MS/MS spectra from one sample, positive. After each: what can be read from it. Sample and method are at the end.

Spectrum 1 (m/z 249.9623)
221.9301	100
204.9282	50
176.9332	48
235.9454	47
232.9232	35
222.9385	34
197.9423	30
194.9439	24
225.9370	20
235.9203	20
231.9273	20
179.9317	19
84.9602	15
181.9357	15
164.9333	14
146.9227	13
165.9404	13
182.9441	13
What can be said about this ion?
Likely inorganic or metal-containing ion. The spectrum may be mixed. Retention time: 1.1 min. CE 40.

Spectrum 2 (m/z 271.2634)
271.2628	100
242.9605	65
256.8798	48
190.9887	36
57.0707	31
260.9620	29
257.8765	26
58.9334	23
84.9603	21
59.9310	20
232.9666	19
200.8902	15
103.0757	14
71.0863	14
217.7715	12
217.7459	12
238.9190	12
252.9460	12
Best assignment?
Likely formula C17H34O2 ([M+H]+, ion C17H35O2+). Some main peaks are unassigned, so the spectrum may be mixed. The spectrum may be mixed. Retention time: 1.1 min. CE 40.

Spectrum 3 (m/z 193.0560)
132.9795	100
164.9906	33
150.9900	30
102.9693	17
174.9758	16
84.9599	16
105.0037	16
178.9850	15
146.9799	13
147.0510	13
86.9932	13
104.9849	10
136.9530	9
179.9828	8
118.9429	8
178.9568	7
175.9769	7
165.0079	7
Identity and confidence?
Unassigned. The spectrum may be mixed. Retention time: 1.2 min. CE 40.

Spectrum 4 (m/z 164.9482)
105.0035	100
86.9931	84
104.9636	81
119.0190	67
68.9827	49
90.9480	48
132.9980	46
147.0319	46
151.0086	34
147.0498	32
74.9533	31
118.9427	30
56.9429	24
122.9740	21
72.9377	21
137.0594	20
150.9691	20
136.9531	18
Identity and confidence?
Likely inorganic or metal-containing ion. A better scan would help confirm this. The spectrum may be mixed. Retention time: 1.2 min. CE 40.

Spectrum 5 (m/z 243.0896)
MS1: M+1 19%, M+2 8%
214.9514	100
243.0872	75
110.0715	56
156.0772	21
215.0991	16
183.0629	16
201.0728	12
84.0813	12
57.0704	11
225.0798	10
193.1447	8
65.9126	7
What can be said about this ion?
Low-mass fragments fit 156.0772 C6H10N3O2+, 110.0715 C5H8N3+, 84.0813 C5H10N+, 57.0704 C4H9+. Retention time: 1.2 min. CE 40.

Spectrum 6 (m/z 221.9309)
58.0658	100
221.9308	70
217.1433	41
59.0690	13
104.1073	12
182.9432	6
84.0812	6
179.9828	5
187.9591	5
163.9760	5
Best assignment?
Unknown. The spectrum may be mixed. Retention time: 1.2 min. CE 40.

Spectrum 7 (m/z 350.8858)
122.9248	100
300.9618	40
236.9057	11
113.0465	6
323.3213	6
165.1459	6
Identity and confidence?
Likely inorganic or metal-containing ion. Retention time: 1.2 min. CE 40.

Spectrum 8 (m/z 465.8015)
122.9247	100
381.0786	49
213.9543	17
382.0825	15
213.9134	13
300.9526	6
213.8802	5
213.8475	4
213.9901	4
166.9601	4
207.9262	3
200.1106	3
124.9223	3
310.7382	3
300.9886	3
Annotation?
Likely inorganic or metal-containing ion. Retention time: 1.2 min. CE 40.

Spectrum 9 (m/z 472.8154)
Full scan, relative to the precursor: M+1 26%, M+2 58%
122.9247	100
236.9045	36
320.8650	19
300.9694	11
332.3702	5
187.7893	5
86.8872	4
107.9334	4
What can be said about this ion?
Likely inorganic or metal-containing ion. Retention time: 1.2 min. CE 40.

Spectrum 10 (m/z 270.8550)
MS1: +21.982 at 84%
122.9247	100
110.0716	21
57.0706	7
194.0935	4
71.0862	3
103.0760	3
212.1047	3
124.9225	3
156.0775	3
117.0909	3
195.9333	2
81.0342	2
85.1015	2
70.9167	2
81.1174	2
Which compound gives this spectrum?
Low-mass fragments fit 57.0706 C4H9+. Retention time: 1.2 min. CE 40.

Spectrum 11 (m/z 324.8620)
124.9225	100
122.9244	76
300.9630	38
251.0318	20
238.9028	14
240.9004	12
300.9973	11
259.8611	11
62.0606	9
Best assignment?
Likely inorganic or metal-containing ion. Retention time: 1.2 min. CE 40.

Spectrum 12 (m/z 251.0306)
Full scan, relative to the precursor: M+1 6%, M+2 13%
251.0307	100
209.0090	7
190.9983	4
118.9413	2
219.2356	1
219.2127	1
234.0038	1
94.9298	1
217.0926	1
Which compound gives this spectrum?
Tentative formulas, best first: C11H11N2OS2+, score 0.77; C10H7N2O6+, score 0.16. If right, neutral C11H10N2OS2, [M+H]+. If C11H11N2OS2+: fragments: 234.0038 C11H8NOS2+, 209.0090 C10H9OS2+, 190.9983 C10H7S2+. Retention time: 1.2 min. CE 40.

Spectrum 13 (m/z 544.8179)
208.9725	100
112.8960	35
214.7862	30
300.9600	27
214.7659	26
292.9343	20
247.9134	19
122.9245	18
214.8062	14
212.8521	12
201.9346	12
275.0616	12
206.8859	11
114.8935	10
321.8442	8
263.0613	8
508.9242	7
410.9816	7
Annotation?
Likely inorganic or metal-containing ion. The spectrum may be mixed. Retention time: 1.3 min. CE 40.

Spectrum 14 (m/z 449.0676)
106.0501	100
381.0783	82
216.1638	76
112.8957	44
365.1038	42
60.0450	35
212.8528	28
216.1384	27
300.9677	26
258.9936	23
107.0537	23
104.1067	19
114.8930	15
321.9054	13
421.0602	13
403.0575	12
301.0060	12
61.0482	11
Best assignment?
Low-mass fragments fit 106.0501 C3H8NO3+, 104.1067 C5H14NO+, 60.0450 C2H6NO+. Retention time: 1.3 min. CE 40.

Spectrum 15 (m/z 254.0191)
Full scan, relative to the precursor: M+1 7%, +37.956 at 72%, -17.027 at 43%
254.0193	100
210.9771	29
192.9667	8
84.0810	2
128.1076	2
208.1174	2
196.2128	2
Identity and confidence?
Likely inorganic or metal-containing ion. Retention time: 1.3 min. CE 40.

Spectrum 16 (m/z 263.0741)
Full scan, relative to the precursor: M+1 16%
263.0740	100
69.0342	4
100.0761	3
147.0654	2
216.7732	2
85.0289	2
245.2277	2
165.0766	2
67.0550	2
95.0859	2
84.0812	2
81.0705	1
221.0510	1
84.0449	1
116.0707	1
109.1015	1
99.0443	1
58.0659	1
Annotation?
Low-mass fragments fit 116.0707 C5H10NO2+, 109.1015 C8H13+, 100.0761 C5H10NO+, 99.0443 C5H7O2+, 95.0859 C7H11+, 85.0289 C4H5O2+, 84.0812 C5H10N+, 84.0449 C4H6NO+, 81.0705 C6H9+, 69.0342 C4H5O+, 67.0550 C5H7+, 58.0659 C3H8N+. Retention time: 1.3 min. CE 40.

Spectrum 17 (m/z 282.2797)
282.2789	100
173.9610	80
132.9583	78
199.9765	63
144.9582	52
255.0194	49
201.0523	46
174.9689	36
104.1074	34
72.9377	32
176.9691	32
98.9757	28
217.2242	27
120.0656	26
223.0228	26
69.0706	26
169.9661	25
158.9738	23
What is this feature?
Ion formula C18H36NO+; adduct and structure open. A better scan would help confirm this. Some main peaks are unassigned, so the spectrum may be mixed. The spectrum may be mixed. Retention time: 1.3 min. CE 40.

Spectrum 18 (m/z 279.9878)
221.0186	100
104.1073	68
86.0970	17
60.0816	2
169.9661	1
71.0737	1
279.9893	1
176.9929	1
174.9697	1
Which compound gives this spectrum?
Unassigned. The spectrum may be mixed. Retention time: 1.3 min. CE 40.

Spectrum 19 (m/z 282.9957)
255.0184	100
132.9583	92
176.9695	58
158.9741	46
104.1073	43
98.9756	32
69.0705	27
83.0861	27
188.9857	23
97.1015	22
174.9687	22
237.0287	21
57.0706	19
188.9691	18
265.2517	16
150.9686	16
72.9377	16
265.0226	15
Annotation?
Low-mass fragments fit 69.0705 C5H9+, 57.0706 C4H9+. The spectrum may be mixed. Retention time: 1.3 min. CE 40.

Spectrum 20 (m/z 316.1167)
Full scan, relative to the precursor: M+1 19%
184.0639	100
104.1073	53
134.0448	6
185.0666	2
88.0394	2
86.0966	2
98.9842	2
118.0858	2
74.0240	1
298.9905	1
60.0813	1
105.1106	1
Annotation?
Low-mass fragments fit 104.1073 C5H14NO+. Retention time: 1.3 min. CE 40.

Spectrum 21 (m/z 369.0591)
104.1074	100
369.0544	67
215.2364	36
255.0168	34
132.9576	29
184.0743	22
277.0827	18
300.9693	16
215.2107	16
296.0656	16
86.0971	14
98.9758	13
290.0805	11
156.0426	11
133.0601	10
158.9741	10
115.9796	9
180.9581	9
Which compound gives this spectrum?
Low-mass fragments fit 104.1074 C5H14NO+, 86.0971 C5H12N+. Retention time: 1.3 min. CE 40.

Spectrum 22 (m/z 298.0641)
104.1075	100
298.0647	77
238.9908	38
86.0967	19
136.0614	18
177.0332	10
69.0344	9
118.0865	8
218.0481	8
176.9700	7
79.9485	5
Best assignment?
Losses from the precursor: C3H9N to 238.9908. Low-mass fragments fit 118.0865 C5H12NO2+, 86.0967 C5H12N+, 69.0344 C4H5O+. Retention time: 1.4 min. CE 40.

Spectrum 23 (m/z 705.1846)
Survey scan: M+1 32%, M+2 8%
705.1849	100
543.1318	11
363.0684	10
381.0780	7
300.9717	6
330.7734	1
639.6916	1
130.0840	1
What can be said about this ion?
Likely formula C27H38O20 ([M+Na]+, ion C27H38NaO20+). A better scan would help confirm this. Retention time: 1.4 min. CE 40.
Annotated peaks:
- 363.0684 C15H16NaO9+
- 381.0780 C24H13O5+
- 543.1318 C21H28NaO15+
- 705.1849 precursor

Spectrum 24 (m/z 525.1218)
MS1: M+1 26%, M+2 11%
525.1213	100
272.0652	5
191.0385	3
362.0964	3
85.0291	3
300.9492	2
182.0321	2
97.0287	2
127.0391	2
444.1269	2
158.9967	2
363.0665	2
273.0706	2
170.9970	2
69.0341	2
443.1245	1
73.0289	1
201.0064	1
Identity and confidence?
Ion formula C21H26NaO14+; adduct and structure open. Another ion of the same compound would help confirm this. Retention time: 1.4 min. CE 40.

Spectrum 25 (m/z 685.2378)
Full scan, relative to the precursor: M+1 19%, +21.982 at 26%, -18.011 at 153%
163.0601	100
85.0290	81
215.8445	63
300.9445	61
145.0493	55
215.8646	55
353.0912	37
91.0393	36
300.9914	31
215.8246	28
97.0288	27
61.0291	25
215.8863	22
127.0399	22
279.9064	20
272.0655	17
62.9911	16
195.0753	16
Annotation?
Ion formula probably C24H45O22+. A better scan would help confirm this. Retention time: 1.4 min. CE 40.

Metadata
Organism or sample type: Triticum aestivum
Instrument: Thermo Q Exactive HF-X Orbitrap
This injection: extract: 80% methanol; strain: Zhengmai 7698; method: positive polarity, C18; material: grain; chromatography: Reversed phase; Thermo Hypersil GOLD C18 (100 x 2.1mm, 1.9um); sample source: wheat grains
Dataset: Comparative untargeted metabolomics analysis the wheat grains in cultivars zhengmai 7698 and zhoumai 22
